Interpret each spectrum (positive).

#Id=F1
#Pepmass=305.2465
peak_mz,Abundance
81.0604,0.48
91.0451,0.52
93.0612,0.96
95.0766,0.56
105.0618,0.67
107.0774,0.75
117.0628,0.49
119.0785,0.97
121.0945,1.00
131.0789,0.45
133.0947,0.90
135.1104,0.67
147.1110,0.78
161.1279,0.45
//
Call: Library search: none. No formula scored well. Retention time: 8.0 min.

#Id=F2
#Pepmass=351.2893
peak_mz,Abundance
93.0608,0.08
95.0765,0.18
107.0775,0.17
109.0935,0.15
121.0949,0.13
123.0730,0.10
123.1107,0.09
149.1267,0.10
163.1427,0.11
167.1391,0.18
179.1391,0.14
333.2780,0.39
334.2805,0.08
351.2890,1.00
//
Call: Ion C22H39O3+, likely [M+H]+ of C22H38O3; structure open. Retention time: 8.7 min.

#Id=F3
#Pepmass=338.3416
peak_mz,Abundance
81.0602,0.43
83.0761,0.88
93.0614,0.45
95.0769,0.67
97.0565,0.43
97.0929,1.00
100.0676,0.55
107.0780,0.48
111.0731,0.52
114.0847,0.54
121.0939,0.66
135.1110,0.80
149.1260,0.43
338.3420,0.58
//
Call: Composition C22H44NO+; not identified further. This scan alone may not settle the call. Some main peaks are unassigned, so the spectrum may be mixed. Retention time: 9.5 min.

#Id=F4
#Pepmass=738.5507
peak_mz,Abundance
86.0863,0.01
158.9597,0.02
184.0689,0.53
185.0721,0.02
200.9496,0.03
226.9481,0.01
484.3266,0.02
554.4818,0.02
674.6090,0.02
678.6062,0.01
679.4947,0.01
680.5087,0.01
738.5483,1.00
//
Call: Best ion formula, uncertain: C40H77NNaO9+. This scan alone may not settle the call. Retention time: 9.7 min.

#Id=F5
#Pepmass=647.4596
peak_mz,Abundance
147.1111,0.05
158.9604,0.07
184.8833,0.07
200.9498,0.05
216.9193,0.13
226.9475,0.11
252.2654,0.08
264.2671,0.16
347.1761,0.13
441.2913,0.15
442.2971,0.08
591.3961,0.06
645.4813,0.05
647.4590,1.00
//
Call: Best ion formula, uncertain: C42H64O3P+. Retention time: 10.0 min.

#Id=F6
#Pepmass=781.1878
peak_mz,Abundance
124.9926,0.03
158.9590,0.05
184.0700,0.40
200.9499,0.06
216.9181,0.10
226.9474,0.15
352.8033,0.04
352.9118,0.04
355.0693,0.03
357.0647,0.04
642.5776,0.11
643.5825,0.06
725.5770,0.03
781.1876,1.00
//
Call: Reads as siloxane background ion. This scan alone may not settle the call. (p = 0.93). Retention time: 10.2 min.

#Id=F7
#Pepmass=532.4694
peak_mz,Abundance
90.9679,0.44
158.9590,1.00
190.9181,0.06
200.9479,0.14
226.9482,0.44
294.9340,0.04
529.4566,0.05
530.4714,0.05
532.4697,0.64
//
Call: Composition C32H63NNaO3+; not identified further. This ion alone may not settle the call. Some main peaks are unassigned, so the spectrum may be mixed. Retention time: 10.4 min.

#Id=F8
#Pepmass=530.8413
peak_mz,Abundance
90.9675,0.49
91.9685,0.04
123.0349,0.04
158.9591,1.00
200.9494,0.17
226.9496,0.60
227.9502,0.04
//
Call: Reads as inorganic or metal-containing ion. (p = 0.65). Retention time: 10.4 min.

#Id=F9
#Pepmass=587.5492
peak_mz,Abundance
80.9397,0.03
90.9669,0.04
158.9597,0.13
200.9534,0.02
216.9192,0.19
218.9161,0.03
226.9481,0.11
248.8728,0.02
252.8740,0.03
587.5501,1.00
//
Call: Reads as inorganic or metal-containing ion. (p = 0.80). Retention time: 10.5 min.

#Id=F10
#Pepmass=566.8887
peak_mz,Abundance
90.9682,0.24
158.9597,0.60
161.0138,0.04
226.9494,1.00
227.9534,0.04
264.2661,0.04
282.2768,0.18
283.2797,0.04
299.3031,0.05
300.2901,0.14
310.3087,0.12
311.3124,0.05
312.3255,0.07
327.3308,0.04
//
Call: Likely salt cluster ion: C8O8F12Na5+. (p = 0.86). Retention time: 10.6 min.

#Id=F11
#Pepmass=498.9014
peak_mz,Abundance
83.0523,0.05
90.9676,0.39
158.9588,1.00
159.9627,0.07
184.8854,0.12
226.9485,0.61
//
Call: Reads as inorganic or metal-containing ion. (p = 0.80). Retention time: 10.6 min.

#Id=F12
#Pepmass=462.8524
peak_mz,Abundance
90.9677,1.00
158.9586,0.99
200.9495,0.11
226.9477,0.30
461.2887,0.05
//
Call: Reads as inorganic or metal-containing ion. (p = 0.65). Retention time: 10.7 min.

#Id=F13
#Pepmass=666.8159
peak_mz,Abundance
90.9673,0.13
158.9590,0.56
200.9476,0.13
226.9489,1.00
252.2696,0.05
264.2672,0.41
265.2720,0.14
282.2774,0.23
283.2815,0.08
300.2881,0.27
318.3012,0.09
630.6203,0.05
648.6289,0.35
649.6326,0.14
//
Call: Reads as inorganic or metal-containing ion. (p = 0.80). Retention time: 10.7 min.

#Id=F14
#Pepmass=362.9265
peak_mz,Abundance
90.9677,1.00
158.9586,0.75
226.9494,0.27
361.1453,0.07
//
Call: Reads as inorganic or metal-containing ion. (p = 0.65). Retention time: 10.8 min.

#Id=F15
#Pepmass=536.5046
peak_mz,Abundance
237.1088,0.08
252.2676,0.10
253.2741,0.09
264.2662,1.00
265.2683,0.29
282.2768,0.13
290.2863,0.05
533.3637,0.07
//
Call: Composition C34H66NO3+; not identified further. This scan alone may not settle the call. Retention time: 10.9 min.

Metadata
Sample origin: Kyphosus vaigiensis
Instrument: maXis
Preparation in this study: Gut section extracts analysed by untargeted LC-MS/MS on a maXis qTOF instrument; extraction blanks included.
Sample: material: pyloric caeca; setting: farmed; treatment: Gracilaria diet
Dataset: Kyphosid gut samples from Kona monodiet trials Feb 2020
Keywords: fish, seaweed, digestion, metabolomics
Repository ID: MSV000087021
